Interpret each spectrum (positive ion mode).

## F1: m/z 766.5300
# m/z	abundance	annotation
766.529	9999	C39H76NO13+ precursor
133.084	2678	C6H13O3+
351.183	2336	C19H27O6+
291.229	2149	C19H31O2+
609.304	1869
313.273	1838	C19H37O3+
470.254	1557
261.224	1339	C18H29O+
175.090	1308
247.204	1277	C17H27O+
763.477	1215
383.110	1184
Best ion formula, uncertain: C39H76NO13+. Confidence 0.57. It comes off at 7.6 min.
Possible structures for C39H72O13 [M+NH4]+ (probability): 0.27 CCCCCCCCCc1ccc(OCCOCCOCCOCCOCCOCCOCCOCCOCCOCCOCCOCCO)cc1; 0.73 other

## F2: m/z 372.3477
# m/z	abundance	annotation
372.348	9999	C22H46NO3+ precursor
106.086	3610	C4H12NO2+
311.292	2507	C20H39O2+
370.300	1525
329.245	951
370.267	908
354.334	800	C22H44NO2+
167.148	638
355.342	530
355.065	443
369.298	432
Tentatively N,N-bis(2-hydroxyethyl)octadecanamide, CCCCCCCCCCCCCCCCCC(=O)N(CCO)CCO or a related isomer (C22H45NO3, [M+H]+). Likely class: Fatty Acyls. Confidence 0.68. It comes off at 9.5 min.
Possible structures for C22H45NO3 [M+H]+ (probability): 0.68 N,N-bis(2-hydroxyethyl)octadecanamide, CCCCCCCCCCCCCCCCCC(=O)N(CCO)CCO; 0.32 other

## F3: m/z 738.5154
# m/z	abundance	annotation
176.055	9999	C6H10NO5+
738.519	2512	C41H72NO10+ precursor
158.045	2162	C6H8NO4+
140.035	1064	C6H6NO3+
681.410	579
721.515	540
736.500	529
421.250	518
474.384	490	C26H52NO6+
376.324	474	C24H42NO2+
113.022	468	C5H5O3+
177.059	468
236.153	435
177.163	412	C13H21+
456.375	407
500.408	407	C32H54NO3+
Best ion formula, uncertain: C41H72NO10+. Confidence 0.86. It comes off at 9.6 min.

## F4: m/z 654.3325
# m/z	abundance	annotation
637.302	9999	C33H51O8P2+
581.244	4184	C29H43O8P2+
638.309	2671
393.088	2251	C15H23O8P2+
525.180	1977	C25H35O8P2+
582.241	1667	C28H42NO8P2+
337.022	1240
469.120	1158	C21H27O8P2+
526.187	1158
651.274	900
635.289	649
636.594	620
295.096	568
651.982	568
236.146	539
324.191	502
265.123	494
227.235	480	C15H31O+
527.178	465
639.320	450
261.004	435
Best ion formula, uncertain: C33H54NO8P2+. This spectrum alone may not be enough to confirm it. Confidence 0.55. It comes off at 9.9 min.
Possible structures for C33H50O8P2 [M+NH4]+ (probability): 0.25 CC(C)(C)c1ccc(OP2(=O)OCC3(CO2)COP(=O)(Oc2ccc(C(C)(C)C)cc2C(C)(C)C)OC3)c(C(C)(C)C)c1; 0.75 other

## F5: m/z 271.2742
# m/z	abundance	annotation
271.274	9999	C16H35N2O+ precursor
240.232	8227	C15H30NO+
241.234	2619
254.253	2563
161.133	1759
251.202	873
151.046	804
232.072	735
99.898	701
209.139	701
255.192	701
150.040	666
246.071	666
183.175	644	C12H23O+
189.130	609
95.084	598	C7H11+
109.099	586
241.270	563
269.205	552
126.100	517
159.076	483
255.246	437	C15H31N2O+
Tentatively putrescine-C12:0, CCCCCCCCCCCC(=O)NCCCCN or a related isomer (C16H34N2O, [M+H]+). Confidence 0.51. It comes off at 4.4 min.
Possible structures for C16H34N2O [M+H]+ (probability): 0.09 putrescine-C12:0, CCCCCCCCCCCC(=O)NCCCCN; 0.03 N-[3-(methylamino)propyl]dodecanamide, CCCCCCCCCCCC(=O)NCCCNC; 0.88 other

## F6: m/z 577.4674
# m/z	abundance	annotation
379.394	9999	C26H51O+
415.414	3945	C26H55O3+
380.398	3242
361.385	2448
575.417	2398
416.419	1605
397.402	1157	C26H53O2+
111.117	1047	C8H15+
398.356	963
263.268	819
179.177	803
575.366	794
139.147	760	C10H19+
341.185	701
362.379	693
575.241	693
397.342	676
138.139	651
167.176	642
109.100	600	C8H13+
333.183	583
477.337	549	C25H49O8+
168.176	524
113.010	515	CH5O6+
277.296	515
211.178	498
137.135	490
181.192	490
Likely CC(O)CCCCCCCCCCCCCCCCCCCCCC(O)CCOC1OC(CO)C(O)C(O)C1O or a close isomer (C32H64O8, [M+H]+). Likely class: Fatty Acyls. Confidence 0.79. It comes off at 8.7 min.
Possible structures for C32H64O8 [M+H]+ (probability): 0.79 CC(O)CCCCCCCCCCCCCCCCCCCCCC(O)CCOC1OC(CO)C(O)C(O)C1O; 0.21 other

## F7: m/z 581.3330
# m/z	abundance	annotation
267.158	9999	C15H23O4+
311.185	9467	C17H27O5+
355.213	6772	C19H31O6+
223.131	5878	C13H19O3+
581.334	4372	C31H49O10+ precursor
135.081	3281	C9H11O+
312.189	3137
161.095	2597	C11H13O+
356.213	2182
133.087	1957	C6H13O3+
268.159	1957
177.113	1289	C8H17O4+
399.237	1064	C21H35O7+
187.116	992
578.291	956
387.218	929
249.149	793	C15H21O3+
206.128	731
207.138	703	C13H19O2+
163.114	604
354.185	604
131.073	586
418.236	586
579.164	586
136.086	577
261.901	577
297.120	577	C11H21O9+
118.093	559
Best ion formula, uncertain: C31H49O10+. Confidence 0.80. It comes off at 4.4 min.
Possible structures for C31H48O10 [M+H]+ (probability): 0.20 CC(C)(c1ccc(OCCOCCOCCOCCO)cc1)c1ccc(OCCOCCOCCOCCO)cc1; 0.19 CCC(c1ccc(OCCOCCOCCOCCO)cc1)c1ccc(OCCOCCOCCOCCO)cc1; 0.09 CC(C)(c1ccc(OCCOCCOCCO)cc1)c1ccc(OCCOCCOCCOCCO)c(CCO)c1; 0.52 other

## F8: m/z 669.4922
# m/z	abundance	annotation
669.491	9999	C36H70NaO9+ precursor
625.464	1745
626.468	652
627.464	369
507.438	315	C30H60NaO4+
337.267	277
337.300	273
487.094	251
343.222	233
509.453	231
667.282	225
353.265	217
371.258	207
338.279	201
508.436	193
666.504	193
667.385	191
145.064	177
667.473	175
666.563	171
523.072	162
287.083	159
667.496	148
334.237	144
488.097	144
335.254	142	C19H36NaO3+
625.383	140
665.555	138
Ion C36H70NaO9+, likely [M+Na]+ of C36H70O9; structure open. This ion alone may not settle the call. Confidence 0.73. It comes off at 9.3 min.

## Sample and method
Organism: Cyanobacteria
Mass spectrometer: maXis
Preparation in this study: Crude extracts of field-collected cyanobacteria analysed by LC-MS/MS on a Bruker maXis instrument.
This injection: method: maXis LC-MS/MS; material: field-collected marine cyanobacteria crude extract
Dataset: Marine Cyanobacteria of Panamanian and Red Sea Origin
